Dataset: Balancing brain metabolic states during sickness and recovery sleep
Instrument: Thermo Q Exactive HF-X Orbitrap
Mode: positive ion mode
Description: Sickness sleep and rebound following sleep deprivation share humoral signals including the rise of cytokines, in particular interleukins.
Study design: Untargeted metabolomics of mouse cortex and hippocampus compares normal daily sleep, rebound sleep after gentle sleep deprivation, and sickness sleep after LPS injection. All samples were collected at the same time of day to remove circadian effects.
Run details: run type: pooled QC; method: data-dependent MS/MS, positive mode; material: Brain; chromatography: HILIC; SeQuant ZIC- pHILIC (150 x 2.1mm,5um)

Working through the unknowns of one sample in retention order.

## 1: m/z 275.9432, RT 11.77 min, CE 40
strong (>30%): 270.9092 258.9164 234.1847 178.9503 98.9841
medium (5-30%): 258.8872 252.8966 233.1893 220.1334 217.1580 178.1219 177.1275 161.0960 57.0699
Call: Losses from the precursor: NH3 to 258.9164. Small ions: 57.0699 C4H9+.

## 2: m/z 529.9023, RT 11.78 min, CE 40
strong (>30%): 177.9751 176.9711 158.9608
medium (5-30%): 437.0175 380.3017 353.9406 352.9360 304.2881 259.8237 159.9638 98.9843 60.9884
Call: Reads as inorganic or metal-containing ion.

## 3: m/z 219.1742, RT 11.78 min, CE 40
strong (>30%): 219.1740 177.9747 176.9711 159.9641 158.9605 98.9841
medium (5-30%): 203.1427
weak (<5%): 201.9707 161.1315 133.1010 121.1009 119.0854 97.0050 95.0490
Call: Best ion formula, uncertain: C15H23O+. Much of the strong signal is not assigned to this ion.

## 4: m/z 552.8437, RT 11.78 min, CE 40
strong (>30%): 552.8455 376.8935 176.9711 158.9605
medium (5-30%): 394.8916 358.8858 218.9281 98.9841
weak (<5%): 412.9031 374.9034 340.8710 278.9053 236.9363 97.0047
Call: Reads as inorganic or metal-containing ion.

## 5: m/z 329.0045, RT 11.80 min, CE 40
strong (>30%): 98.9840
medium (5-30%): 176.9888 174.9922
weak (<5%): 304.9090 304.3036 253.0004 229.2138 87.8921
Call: Best ion formula, uncertain: C9H19Cl3O4P+. The selected precursor is its M+2 isotope peak.

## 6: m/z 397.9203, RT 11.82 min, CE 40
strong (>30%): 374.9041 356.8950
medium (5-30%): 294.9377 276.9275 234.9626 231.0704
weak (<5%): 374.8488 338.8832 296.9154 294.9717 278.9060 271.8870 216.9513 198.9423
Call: Reads as inorganic or metal-containing ion.

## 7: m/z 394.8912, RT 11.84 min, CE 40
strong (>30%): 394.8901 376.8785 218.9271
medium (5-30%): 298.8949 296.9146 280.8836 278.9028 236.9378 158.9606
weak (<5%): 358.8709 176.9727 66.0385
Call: Reads as inorganic or metal-containing ion.

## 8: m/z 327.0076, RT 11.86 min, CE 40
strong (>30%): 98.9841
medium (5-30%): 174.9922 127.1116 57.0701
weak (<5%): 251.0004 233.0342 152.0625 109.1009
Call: Best ion formula, uncertain: C9H19Cl3O4P+.
Peaks:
- 57.0701: C4H9+
- 127.1116: C8H15O+
Ranked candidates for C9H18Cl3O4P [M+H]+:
- Tris(1-chloro-2-propyl)phosphate, CC(CCl)OP(=O)(OC(C)CCl)OC(C)CCl (30%)
- Tris(2-chloropropyl) phosphate, CC(Cl)COP(=O)(OCC(C)Cl)OCC(C)Cl (4%)
- not listed (66%)
